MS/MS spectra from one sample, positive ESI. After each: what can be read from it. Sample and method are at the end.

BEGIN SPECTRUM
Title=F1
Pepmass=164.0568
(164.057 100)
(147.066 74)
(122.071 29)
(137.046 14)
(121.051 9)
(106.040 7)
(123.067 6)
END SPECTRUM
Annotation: Likely siloxane background ion. Retention 2.7 min.

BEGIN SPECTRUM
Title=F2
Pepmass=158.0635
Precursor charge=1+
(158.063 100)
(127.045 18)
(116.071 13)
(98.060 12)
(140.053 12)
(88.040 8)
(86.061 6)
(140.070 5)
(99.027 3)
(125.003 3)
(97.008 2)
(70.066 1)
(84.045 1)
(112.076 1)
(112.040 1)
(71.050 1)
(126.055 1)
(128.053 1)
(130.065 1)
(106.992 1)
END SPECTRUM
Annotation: Tentatively 2-(2,4-dimethyl-1,3-thiazol-5-yl)ethanol, Cc1nc(C)c(CCO)s1 or a related isomer (C7H11NOS, [M+H]+). Class: Azoles. Retention 2.7 min.
Chance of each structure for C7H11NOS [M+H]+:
  2-(2,4-dimethyl-1,3-thiazol-5-yl)ethanol, Cc1nc(C)c(CCO)s1: 0.36
  something else: 0.64
Assigned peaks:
  70.066 = C4H8N+ loss of C3H4OS
  71.050 = C4H7O+ loss of C3H5NS
  84.045 = C4H6NO+ loss of C3H6S
  86.061 = C4H8NO+ loss of C3H4S
  98.060 = C5H8NO+ loss of C2H4S
  99.027 = C5H7S+ loss of C2H5NO
  112.076 = C6H10NO+ loss of CH2S
  128.053 = C6H10NS+ loss of CH2O
  140.053 = C7H10NS+ loss of H2O
  158.063 = C7H12NOS+ (precursor)

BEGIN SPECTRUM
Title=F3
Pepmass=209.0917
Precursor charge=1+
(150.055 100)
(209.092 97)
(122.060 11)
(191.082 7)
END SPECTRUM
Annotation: C10H13N2O3+; most likely C10H12N2O3 as [M+H]+. No structure assigned. Retention 2.8 min.
Assigned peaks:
  122.060 = C7H8NO+ loss of C3H5NO2
  150.055 = C8H8NO2+ loss of C2H5NO
  191.082 = C10H11N2O2+ loss of H2O
  209.092 = C10H13N2O3+ (precursor)

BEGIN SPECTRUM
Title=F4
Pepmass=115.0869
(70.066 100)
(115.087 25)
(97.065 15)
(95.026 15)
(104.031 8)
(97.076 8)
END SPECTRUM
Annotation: The ion is C5H11N2O+. Class: Carboxylic acids and derivatives. This scan alone may not settle the call. Retention 2.9 min.
Chance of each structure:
  3-aminopiperidin-2-one, NC1CCCNC1=O as [M+H]+: 0.31
  Ornithine, NCCCC(N)C(=O)O as [M+H-H2O]+: 0.25
  prolinamide, NC(=O)C1CCCN1 as [M+H]+: 0.06
  something else: 0.38
Assigned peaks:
  70.066 = C4H8N+ loss of CH3NO
  97.076 = C5H9N2+ loss of H2O
  115.087 = C5H11N2O+ (precursor)

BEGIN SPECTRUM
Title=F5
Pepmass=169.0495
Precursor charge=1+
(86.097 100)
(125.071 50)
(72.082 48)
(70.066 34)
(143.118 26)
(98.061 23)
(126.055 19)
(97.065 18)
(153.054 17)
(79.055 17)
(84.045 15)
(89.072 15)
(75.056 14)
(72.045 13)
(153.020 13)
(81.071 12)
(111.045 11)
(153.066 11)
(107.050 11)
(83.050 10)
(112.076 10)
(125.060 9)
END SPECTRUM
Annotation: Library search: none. Formula: undetermined. Mass differences fit C3H2O3 to 83.050. Low-mass fragments fit 153.054 C8H9O3+, 125.060 C7H9O2+, 111.045 C6H7O2+, 107.050 C7H7O+, 97.065 C6H9O+. Retention 2.9 min.

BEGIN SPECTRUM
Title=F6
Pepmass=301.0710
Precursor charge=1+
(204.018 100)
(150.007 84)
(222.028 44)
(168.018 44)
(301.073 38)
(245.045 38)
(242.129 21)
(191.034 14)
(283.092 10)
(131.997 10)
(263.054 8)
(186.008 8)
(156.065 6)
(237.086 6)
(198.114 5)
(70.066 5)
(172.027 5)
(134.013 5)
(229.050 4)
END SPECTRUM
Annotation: Likely metal adduct ion. Retention 3.0 min.

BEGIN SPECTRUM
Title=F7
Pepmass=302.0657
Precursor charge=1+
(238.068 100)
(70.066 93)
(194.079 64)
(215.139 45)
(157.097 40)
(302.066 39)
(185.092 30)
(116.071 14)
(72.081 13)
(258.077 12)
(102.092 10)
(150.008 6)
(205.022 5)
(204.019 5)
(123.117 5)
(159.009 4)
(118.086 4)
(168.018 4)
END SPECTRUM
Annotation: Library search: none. Formula: undetermined. Mass differences fit CO2 to 258.077. Low-mass fragments fit 157.097 C7H13N2O2+, 116.071 C5H10NO2+, 102.092 C5H12NO+, 72.081 C4H10N+. Retention 3.0 min.

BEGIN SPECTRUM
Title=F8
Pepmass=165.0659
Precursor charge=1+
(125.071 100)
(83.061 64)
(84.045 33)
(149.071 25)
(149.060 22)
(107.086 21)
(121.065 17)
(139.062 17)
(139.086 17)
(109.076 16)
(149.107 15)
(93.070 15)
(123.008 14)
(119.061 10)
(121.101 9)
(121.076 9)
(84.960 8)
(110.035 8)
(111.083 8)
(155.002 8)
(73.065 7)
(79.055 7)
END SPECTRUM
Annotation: Ion formula probably C8H9N2O2+. Retention 3.3 min.
Assigned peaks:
  79.055 = C6H7+ loss of C2H2N2O2
  83.061 = C4H7N2+ loss of C4H2O2
  84.045 = C4H6NO+ loss of C4H3NO
  93.070 = C7H9+ loss of CN2O2
  109.076 = C6H9N2+ loss of C2O2
  119.061 = C7H7N2+ loss of CH2O2
  121.076 = C7H9N2+ loss of CO2

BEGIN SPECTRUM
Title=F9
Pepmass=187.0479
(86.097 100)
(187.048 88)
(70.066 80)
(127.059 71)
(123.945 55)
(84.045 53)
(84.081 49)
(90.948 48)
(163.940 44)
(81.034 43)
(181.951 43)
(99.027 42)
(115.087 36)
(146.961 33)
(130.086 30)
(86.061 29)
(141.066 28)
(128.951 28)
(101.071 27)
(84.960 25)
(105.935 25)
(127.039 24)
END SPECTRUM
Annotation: Ion formula probably C8H8N2NaO2+. Another ion of the same compound would help confirm this. Much of the strong signal is not assigned to this ion. Retention 3.3 min.

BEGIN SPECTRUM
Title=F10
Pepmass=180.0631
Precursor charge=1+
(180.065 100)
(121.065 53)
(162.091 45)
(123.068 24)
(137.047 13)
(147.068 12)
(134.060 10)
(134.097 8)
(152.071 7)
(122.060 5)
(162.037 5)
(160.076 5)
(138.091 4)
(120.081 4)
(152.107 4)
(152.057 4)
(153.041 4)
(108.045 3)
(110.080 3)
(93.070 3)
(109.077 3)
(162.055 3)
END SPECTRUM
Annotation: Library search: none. Formula: undetermined. Low-mass fragments fit 108.045 C6H6NO+. Retention 3.3 min.

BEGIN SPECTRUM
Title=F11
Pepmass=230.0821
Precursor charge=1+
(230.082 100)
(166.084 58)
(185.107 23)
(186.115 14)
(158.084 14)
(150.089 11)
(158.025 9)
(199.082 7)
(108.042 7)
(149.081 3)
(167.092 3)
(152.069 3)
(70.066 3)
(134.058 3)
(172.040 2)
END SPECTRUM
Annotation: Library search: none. Formula: undetermined. Low-mass fragments fit 167.092 C6H15O5+. Retention 3.4 min.

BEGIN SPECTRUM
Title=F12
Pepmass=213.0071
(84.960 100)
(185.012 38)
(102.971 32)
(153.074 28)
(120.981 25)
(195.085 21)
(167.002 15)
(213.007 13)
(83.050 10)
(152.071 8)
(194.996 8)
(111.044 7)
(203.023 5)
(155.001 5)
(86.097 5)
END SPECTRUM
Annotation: Likely calcium adduct ion: CaC7H9O5+. Retention 3.4 min.

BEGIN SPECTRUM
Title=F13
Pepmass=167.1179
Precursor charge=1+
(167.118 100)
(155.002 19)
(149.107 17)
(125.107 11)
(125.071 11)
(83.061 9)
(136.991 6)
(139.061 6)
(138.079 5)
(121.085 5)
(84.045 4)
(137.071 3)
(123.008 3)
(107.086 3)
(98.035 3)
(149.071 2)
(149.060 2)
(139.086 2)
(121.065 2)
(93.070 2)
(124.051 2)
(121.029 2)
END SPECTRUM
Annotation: C9H15N2O+; most likely C9H14N2O as [M+H]+. No structure assigned. Retention 3.5 min.
Assigned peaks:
  83.061 = C4H7N2+ loss of C5H8O
  84.045 = C4H6NO+ loss of C5H9N
  93.070 = C7H9+ loss of C2H6N2O
  107.086 = C8H11+ loss of CH4N2O
  121.065 = C8H9O+ loss of CH6N2
  125.071 = C6H9N2O+ loss of C3H6
  125.107 = C7H13N2+ loss of C2H2O
  137.071 = C7H9N2O+ loss of C2H6
  138.079 = C7H10N2O+•
  139.086 = C7H11N2O+ loss of C2H4
  149.107 = C9H13N2+ loss of H2O
  167.118 = C9H15N2O+ (precursor)

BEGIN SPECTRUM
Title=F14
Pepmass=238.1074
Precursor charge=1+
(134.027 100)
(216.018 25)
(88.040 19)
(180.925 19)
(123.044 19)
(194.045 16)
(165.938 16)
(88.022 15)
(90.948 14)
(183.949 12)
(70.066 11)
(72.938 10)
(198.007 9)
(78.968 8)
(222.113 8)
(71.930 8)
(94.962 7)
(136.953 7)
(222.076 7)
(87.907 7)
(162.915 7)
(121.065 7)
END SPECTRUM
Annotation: Ion formula probably C12H16NO4+. This scan alone may not settle the call. Much of the strong signal is not assigned to this ion. Retention 3.5 min.

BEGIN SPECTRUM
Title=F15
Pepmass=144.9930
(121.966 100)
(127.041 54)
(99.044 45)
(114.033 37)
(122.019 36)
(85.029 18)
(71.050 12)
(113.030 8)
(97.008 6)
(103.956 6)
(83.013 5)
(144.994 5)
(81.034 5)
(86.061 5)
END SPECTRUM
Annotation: The ion is C3H6NaO3S+. Another ion of the same compound would help confirm this. Retention 3.5 min.

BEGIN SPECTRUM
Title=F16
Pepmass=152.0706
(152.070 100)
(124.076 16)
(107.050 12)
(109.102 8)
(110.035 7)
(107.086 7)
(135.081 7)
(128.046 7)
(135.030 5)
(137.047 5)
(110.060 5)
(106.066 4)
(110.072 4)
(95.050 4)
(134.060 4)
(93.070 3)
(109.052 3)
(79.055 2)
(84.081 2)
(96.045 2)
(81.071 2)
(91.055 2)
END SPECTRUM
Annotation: C8H10NO2+; most likely C8H9NO2 as [M+H]+. No structure assigned. Retention 3.6 min.
Chance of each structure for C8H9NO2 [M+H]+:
  1,2,3,6-Tetrahydrophthalimide, O=C1NC(=O)C2CC=CCC12: 0.33
  4,5,6,7-tetrahydroisoindole-1,3-dione, O=C1NC(=O)C2=C1CCCC2: 0.17
  something else: 0.50
Assigned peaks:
  79.055 = C6H7+ loss of C2H3NO2
  81.071 = C6H9+ loss of C2HNO2
  91.055 = C7H7+ loss of CH3NO2
  93.070 = C7H9+ loss of CHNO2
  95.050 = C6H7O+ loss of C2H3NO
  96.045 = C5H6NO+ loss of C3H4O
  106.066 = C7H8N+ loss of CH2O2
  107.050 = C7H7O+ loss of CH3NO
  110.060 = C6H8NO+ loss of C2H2O
  124.076 = C7H10NO+ loss of CO
  134.060 = C8H8NO+ loss of H2O
  137.047 = C7H7NO2+•
  152.070 = C8H10NO2+ (precursor)

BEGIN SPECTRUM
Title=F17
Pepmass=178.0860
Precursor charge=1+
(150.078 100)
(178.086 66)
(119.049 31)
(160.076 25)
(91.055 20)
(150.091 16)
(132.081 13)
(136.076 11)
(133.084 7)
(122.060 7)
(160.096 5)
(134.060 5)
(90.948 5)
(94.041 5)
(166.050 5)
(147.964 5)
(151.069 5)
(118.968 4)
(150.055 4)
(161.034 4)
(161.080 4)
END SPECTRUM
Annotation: Ion formula probably C10H12NO2+. Retention 3.6 min.
Assigned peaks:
  91.055 = C7H7+ loss of C3H5NO2
  119.049 = C8H7O+ loss of C2H5NO
  122.060 = C7H8NO+ loss of C3H4O
  132.081 = C9H10N+ loss of CH2O2
  134.060 = C8H8NO+ loss of C2H4O
  136.076 = C8H10NO+ loss of C2H2O
  150.055 = C8H8NO2+ loss of C2H4
  150.091 = C9H12NO+ loss of CO
  160.076 = C10H10NO+ loss of H2O
  178.086 = C10H12NO2+ (precursor)

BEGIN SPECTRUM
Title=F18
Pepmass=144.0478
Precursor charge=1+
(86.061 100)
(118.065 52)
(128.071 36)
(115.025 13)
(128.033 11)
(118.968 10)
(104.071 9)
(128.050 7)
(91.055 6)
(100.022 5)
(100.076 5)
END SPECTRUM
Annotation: Ion formula probably C6H10NOS+. Much of the strong signal is not assigned to this ion. Retention 3.6 min.

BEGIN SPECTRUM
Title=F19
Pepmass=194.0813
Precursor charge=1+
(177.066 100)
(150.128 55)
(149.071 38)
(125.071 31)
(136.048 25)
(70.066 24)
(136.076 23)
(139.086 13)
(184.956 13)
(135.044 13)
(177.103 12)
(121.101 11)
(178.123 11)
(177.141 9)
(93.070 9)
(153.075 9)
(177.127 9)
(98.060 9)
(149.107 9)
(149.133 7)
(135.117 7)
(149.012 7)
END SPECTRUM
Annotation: The ion is C10H12NO3+. This scan alone may not settle the call. Much of the strong signal is not assigned to this ion. Retention 3.7 min.

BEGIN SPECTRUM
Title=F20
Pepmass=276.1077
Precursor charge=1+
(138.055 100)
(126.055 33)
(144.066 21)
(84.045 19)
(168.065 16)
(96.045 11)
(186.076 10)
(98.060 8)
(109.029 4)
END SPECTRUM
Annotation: [M+H-H2O]+ of C11H19NO8, probably N-Acetylmuramic Acid, CC(=O)NC1C(O)OC(CO)C(O)C1OC(C)C(=O)O. Class: Organooxygen compounds. Retention 3.8 min.
Chance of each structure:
  N-Acetylmuramic Acid, CC(=O)NC1C(O)OC(CO)C(O)C1OC(C)C(=O)O as [M+H-H2O]+: 0.77
  CC(O)=NC1C2OCC(O2)C(O)C1OC(C)C(=O)O as [M+H]+: 0.13
  something else: 0.10
Assigned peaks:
  84.045 = C4H6NO+ loss of C7H12O6
  96.045 = C5H6NO+ loss of C6H12O6
  98.060 = C5H8NO+ loss of C6H10O6
  109.029 = C6H5O2+ loss of C5H13NO5
  126.055 = C6H8NO2+ loss of C5H10O5
  138.055 = C7H8NO2+ loss of C4H10O5
  144.066 = C6H10NO3+ loss of C5H8O4
  168.065 = C8H10NO3+ loss of C3H8O4
  186.076 = C8H12NO4+ loss of C3H6O3

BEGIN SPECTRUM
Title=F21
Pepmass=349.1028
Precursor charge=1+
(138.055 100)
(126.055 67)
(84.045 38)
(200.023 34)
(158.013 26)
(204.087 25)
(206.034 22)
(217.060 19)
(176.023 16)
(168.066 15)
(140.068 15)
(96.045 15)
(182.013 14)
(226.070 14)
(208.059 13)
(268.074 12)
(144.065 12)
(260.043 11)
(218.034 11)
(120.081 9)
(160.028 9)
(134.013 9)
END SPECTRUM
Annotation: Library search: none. Formula: undetermined. Mass differences fit C5H8O4 to 217.060. Low-mass fragments fit 168.066 C8H10NO3+, 144.065 C6H10NO3+, 138.055 C7H8NO2+, 126.055 C6H8NO2+, 120.081 C8H10N+, 96.045 C5H6NO+, 84.045 C4H6NO+. Possible markers: 84.045 (glutamate or glutamine fragment). Retention 3.8 min.

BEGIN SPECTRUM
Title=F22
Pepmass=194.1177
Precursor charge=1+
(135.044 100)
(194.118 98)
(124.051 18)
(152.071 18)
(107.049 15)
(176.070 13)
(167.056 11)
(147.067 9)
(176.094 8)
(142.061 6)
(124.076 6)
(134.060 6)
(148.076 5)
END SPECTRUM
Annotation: C11H16NO2+; most likely C11H15NO2 as [M+H]+. No structure assigned. This scan alone may not settle the call. Retention 3.8 min.
Assigned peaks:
  107.049 = C7H7O+ loss of C4H9NO
  124.076 = C7H10NO+ loss of C4H6O
  134.060 = C8H8NO+ loss of C3H8O
  135.044 = C8H7O2+ loss of C3H9N
  148.076 = C9H10NO+ loss of C2H6O
  152.071 = C8H10NO2+ loss of C3H6
  194.118 = C11H16NO2+ (precursor)

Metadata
Organism: Streptomyces scabies
MS platform: Q Exactive
Genotype: wild type
Medium: MYM
Extract: methanol
Dataset: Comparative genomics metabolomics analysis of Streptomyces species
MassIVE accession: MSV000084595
